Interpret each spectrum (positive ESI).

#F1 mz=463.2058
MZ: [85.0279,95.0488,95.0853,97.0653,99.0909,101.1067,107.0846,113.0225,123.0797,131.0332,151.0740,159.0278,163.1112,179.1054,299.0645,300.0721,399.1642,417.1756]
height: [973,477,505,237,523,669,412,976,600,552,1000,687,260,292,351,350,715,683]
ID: By mass alone: 113.0225 C5H5O3+, 101.1067 C5H13N2+, 99.0909 C5H11N2+, 97.0653 C6H9O+, 95.0853 C7H11+, 85.0279 C4H5O2+. Formula: undetermined. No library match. Observed at 164 s.

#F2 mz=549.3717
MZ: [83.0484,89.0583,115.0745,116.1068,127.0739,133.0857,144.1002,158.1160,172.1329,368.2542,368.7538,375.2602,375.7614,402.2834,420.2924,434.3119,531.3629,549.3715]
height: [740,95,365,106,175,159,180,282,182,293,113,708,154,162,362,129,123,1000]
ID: Neutral losses: H2O to 531.3629. Formula: undetermined. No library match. Observed at 166 s.

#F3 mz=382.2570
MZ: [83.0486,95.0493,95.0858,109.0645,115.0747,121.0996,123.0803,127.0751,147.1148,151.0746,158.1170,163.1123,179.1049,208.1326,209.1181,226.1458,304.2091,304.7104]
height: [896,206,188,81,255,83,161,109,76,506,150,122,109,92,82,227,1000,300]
label: ["C5H7O+","C6H7O+","C7H11+","C7H9O+","C6H11O2+",null,"C8H11O+","C7H11O2+",null,"C9H11O2+","C8H16NO2+","C11H15O+",null,"C12H18NO2+","C12H17O3+",null,"C15H30NO5+ (loss of C6H6)",null]
ID: Ion formula probably C21H36NO5+. Observed at 167 s.

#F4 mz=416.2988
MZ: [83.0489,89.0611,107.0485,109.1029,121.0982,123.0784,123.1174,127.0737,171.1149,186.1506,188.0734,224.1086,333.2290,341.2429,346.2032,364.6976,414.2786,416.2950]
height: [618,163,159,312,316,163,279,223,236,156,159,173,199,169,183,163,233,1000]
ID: By mass alone: 123.1174 C9H15+. Formula: undetermined. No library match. Observed at 168 s.

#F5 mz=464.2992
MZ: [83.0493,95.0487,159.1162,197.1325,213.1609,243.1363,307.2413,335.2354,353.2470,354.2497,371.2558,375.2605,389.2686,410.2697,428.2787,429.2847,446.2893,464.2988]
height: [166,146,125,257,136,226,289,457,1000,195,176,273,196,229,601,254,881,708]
label: ["C5H7O+","C6H7O+","C12H15+","C15H17+",null,"C16H19O2+","C23H31+","C24H31O+","C24H33O2+",null,"C24H35O3+ (loss of C2H7NO3)",null,"C24H37O4+ (loss of C2H5NO2)","C26H36NO3+ (loss of 3 H2O)","C26H38NO4+ (loss of 2 H2O)",null,"C26H40NO5+ (loss of H2O)","C26H42NO6+ precursor"]
ID: Ion formula probably C26H42NO6+. The call may need more than this one scan. Observed at 171 s.
Structure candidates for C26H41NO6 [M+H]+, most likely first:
- 7-oxo-glycodeoxycholate, CC(CCC(=O)NCC(=O)O)C1CCC2C3C(=O)CC4CC(O)CCC4(C)C3CC(O)C12C, p=0.26
- other, p=0.74

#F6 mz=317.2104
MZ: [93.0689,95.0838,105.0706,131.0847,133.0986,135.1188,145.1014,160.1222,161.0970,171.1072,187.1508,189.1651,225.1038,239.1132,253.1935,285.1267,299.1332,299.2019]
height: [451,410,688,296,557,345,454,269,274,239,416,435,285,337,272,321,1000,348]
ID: Ion C20H29O3+, likely [M+H]+ of C20H28O3; structure open. Some main peaks are unassigned, so the spectrum may be mixed. Observed at 172 s.

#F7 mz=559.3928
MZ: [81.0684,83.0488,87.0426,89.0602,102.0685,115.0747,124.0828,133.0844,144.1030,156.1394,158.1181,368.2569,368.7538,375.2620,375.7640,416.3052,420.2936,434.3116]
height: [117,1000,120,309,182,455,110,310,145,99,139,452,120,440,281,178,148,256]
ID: By mass alone: 158.1181 C8H16NO2+, 89.0602 C4H9O2+. Possible markers: 89.0602 (polyethylene glycol unit). Formula: undetermined. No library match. Observed at 172 s.

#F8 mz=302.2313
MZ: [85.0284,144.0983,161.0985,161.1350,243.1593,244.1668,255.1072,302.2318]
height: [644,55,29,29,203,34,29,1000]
label: ["C4H5O2+",null,null,null,"C13H23O4+ (loss of C3H9N)",null,null,"C16H32NO4+ precursor"]
ID: Ion formula probably C16H32NO4+. Class: Fatty Acyls. Observed at 175 s.

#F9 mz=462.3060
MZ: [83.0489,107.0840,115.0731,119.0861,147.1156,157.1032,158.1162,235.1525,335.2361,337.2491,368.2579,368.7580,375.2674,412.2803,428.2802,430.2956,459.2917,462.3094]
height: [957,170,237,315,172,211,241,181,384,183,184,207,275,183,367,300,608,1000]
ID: By mass alone: 119.0861 C9H11+. Formula: undetermined. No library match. Observed at 176 s.

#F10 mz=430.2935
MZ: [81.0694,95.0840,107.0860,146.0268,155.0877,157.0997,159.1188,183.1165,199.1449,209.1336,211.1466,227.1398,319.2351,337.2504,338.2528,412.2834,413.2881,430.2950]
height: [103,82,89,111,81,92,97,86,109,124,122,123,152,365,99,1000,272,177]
label: ["C6H9+",null,"C8H11+",null,null,null,null,"C14H15+",null,null,"C16H19+",null,null,"C24H33O+ (loss of C2H7NO3)",null,"C26H38NO3+ (loss of H2O)",null,"C26H40NO4+ precursor"]
ID: Ion formula probably C26H40NO4+. Another ion of the same compound would help confirm this. Observed at 180 s.

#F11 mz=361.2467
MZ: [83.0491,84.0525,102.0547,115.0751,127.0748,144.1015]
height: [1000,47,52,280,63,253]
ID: By mass alone: 102.0547 C4H8NO2+. Ranked ion formulas (unconfirmed): C21H33N2O3+, score 0.23. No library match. Observed at 182 s.

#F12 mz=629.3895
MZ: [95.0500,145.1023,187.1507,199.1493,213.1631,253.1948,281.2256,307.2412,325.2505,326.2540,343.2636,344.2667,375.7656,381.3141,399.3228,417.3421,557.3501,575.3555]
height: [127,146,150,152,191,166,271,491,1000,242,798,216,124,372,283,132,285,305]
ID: Neutral losses: 3 H2O to 575.3555. By mass alone: 95.0500 C6H7O+. Formula: undetermined. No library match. Observed at 182 s.

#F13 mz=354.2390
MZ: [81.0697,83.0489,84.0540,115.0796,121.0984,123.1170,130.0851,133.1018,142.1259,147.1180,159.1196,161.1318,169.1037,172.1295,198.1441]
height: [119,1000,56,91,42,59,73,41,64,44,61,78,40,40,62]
label: ["C6H9+","C5H7O+",null,null,null,"C9H15+","C6H12NO2+","C10H13+",null,null,null,"C12H17+",null,null,null]
ID: Ion formula probably C18H32N3O4+. Observed at 186 s.

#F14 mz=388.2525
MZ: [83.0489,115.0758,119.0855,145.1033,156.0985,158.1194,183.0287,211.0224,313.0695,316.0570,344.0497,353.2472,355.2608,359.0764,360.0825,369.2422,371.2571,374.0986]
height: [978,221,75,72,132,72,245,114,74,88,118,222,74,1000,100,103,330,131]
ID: By mass alone: 119.0855 C9H11+, 115.0758 C6H11O2+. Formula: undetermined. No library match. Observed at 187 s.

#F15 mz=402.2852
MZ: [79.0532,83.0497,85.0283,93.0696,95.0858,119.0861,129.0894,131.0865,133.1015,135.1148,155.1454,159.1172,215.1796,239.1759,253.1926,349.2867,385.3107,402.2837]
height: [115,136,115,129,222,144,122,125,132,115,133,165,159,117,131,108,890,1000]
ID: Ion formula probably C21H40NO6+. The call may need more than this one scan. Observed at 188 s.

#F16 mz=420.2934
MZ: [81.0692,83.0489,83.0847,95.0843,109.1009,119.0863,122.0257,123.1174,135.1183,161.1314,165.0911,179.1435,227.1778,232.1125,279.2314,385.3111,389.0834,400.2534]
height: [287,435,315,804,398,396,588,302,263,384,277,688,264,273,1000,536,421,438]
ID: Ranked ion formulas (unconfirmed): C25H42NO2S+, score 0.60; C21H42NO7+, score 0.24. If right, neutral C25H41NO2S, [M+H]+. If C25H42NO2S+: main product ions: 279.2314 C18H31O2+, 227.1778 C17H23+, 179.1435 C12H19O+, 165.0911 C10H13O2+, 161.1314 C12H17+, 123.1174 C9H15+, 122.0257 C3H8NO2S+, 119.0863 C9H11+, 109.1009 C8H13+, 95.0843 C7H11+, 83.0847 C6H11+, 83.0489 C5H7O+, 81.0692 C6H9+. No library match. Observed at 189 s.

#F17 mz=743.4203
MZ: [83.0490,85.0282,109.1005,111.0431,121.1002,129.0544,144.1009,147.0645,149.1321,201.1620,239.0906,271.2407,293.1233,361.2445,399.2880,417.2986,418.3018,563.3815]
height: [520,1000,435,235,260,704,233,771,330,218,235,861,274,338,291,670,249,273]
label: ["C5H7O+","C4H5O2+","C8H13+","C6H7O2+","C9H13+","C6H9O3+",null,"C6H11O4+","C11H17+","C15H21+","C12H15O5+","C20H31+","C12H21O8+",null,"C26H39O3+","C26H41O4+",null,"C29H55O10+"]
ID: Ion C38H63O14+, likely [M+H]+ of C38H62O14; structure open. Class: Prenol lipids. Observed at 189 s.

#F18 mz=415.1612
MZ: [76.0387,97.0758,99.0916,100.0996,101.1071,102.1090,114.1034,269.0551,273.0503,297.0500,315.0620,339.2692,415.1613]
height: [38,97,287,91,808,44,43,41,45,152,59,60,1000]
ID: By mass alone: 101.1071 C5H13N2+, 99.0916 C5H11N2+, 97.0758 C5H9N2+. Ranked ion formulas (unconfirmed): C20H23N4O6+, score 0.13. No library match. Observed at 196 s.

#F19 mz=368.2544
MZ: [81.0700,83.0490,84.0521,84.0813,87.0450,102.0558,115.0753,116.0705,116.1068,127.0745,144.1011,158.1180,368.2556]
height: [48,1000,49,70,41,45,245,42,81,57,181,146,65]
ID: Ranked ion formulas (unconfirmed): C19H34N3O4+, score 0.52. If right, neutral C19H33N3O4, [M+H]+. If C19H34N3O4+: peaks explained: 158.1180 C8H16NO2+, 144.1011 C7H14NO2+, 127.0745 C7H11O2+, 116.1068 C6H14NO+, 116.0705 C5H10NO2+, 115.0753 C6H11O2+, 102.0558 C4H8NO2+, 87.0450 C4H7O2+, 84.0813 C5H10N+, 83.0490 C5H7O+, 81.0700 C6H9+. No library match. Observed at 196 s.

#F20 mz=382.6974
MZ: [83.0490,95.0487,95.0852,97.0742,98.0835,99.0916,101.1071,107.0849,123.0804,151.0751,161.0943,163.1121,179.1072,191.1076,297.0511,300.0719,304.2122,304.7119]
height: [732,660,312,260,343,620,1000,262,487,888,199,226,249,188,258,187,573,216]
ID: By mass alone: 163.1121 C11H15O+, 107.0849 C8H11+, 101.1071 C5H13N2+, 99.0916 C5H11N2+, 95.0852 C7H11+. Formula: undetermined. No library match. Observed at 197 s.

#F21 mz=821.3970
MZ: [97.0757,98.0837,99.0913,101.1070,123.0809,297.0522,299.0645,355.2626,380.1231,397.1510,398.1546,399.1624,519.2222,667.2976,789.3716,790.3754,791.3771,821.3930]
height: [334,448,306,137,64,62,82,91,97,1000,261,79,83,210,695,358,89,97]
label: ["C5H9N2+",null,"C5H11N2+","C5H13N2+","C8H11O+",null,"C15H11N2O5+","C24H35O2+","C20H18N3O5+",null,null,null,null,"C34H43N4O10+","C42H53N4O11+ (loss of CH4O)","C42H54N4O11+•",null,"C43H57N4O12+ precursor"]
ID: Tentatively COC1C=COC2(C)Oc3c(C)c(O)c4c(c3C2=O)C(=O)C(C=NN2CCN(C)CC2)=C(NC(=O)C(C)=CC=CC(C)C(O)C(C)C(O)C(C)C(OC(C)=O)C1C)C4=O (C43H56N4O12, [M+H]+). Class: Naphthofurans. Observed at 200 s.
Structure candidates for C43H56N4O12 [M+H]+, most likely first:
- COC1C=COC2(C)Oc3c(C)c(O)c4c(c3C2=O)C(=O)C(C=NN2CCN(C)CC2)=C(NC(=O)C(C)=CC=CC(C)C(O)C(C)C(O)C(C)C(OC(C)=O)C1C)C4=O, p=0.58
- COC1C=COC2(C)OC3C#CC(=O)c4c(O)c(c(C=NN5CCN(C)CC5)c(O)c4C3=C2O)NC(=O)C(C)=CC=CC(C)C(O)C(C)C(O)C(C)C(OC(C)=O)C1C, p=0.04
- COC1C=COC2(C)Oc3c(C)c(O)c4c(O)c(c(C=NN=CN5CCCC5)c(O)c4c3C2=O)NC(=O)C(C)=CC=CC(C)C(O)C(C)C(O)C(C)C(OC(C)=O)C1C, p=0.03
- other, p=0.35

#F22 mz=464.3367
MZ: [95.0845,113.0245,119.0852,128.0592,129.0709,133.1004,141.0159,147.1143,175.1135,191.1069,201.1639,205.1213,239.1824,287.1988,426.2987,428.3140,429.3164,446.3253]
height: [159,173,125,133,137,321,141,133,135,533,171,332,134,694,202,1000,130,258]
label: ["C7H11+",null,"C9H11+",null,null,"C10H13+",null,null,null,"C12H15O2+","C15H21+","C13H17O2+",null,"C19H27O2+",null,"C27H42NO3+ (loss of 2 H2O)",null,"C27H44NO4+ (loss of H2O)"]
ID: Ion C27H46NO5+, likely [M+H]+ of C27H45NO5; structure open. Class: Steroids and steroid derivatives. Observed at 204 s.
Structure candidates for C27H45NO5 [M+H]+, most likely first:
- CNCC(=O)C1CC(O)CC2CC(O)C3C4CCC(C(C)CCC(=O)O)C4(C)CCC3C21C, p=0.06
- CC(NC1CCC2(C)C(C1)CC(O)C1C2CCC2(C)C(C(C)CCC(=O)O)CCC12)C(=O)O, p=0.04
- other, p=0.90

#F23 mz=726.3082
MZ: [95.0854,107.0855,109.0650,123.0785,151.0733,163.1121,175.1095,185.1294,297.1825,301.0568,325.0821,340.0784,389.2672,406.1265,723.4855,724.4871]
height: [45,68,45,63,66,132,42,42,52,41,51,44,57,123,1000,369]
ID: By mass alone: 163.1121 C11H15O+, 107.0855 C8H11+. Formula: undetermined. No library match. Observed at 205 s.

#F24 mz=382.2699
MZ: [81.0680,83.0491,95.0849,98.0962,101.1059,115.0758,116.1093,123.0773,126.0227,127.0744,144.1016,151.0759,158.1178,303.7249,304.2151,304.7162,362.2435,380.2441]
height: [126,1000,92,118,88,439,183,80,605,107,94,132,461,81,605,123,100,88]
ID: By mass alone: 158.1178 C8H16NO2+, 151.0759 C9H11O2+, 115.0758 C6H11O2+, 98.0962 C6H12N+, 95.0849 C7H11+. Formula: undetermined. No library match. Observed at 206 s.

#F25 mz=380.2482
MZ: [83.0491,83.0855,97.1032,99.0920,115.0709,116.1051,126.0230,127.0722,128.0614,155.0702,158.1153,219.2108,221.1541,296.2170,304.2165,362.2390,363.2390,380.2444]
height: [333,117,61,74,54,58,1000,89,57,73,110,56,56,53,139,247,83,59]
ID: Neutral losses: H2O to 362.2390. By mass alone: 99.0920 C5H11N2+, 83.0855 C6H11+. Formula: undetermined. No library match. Observed at 207 s.

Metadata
Organism: Homo sapiens
Instrument: maXis
Preparation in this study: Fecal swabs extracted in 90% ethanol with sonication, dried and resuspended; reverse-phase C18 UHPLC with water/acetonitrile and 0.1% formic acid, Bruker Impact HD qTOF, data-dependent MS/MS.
Extract: 90% ethanol
Material: feces (swab extract)
Study: AMG 500 09202016
Keywords: Fecal, American Gut, Vegetarian, Carnivore
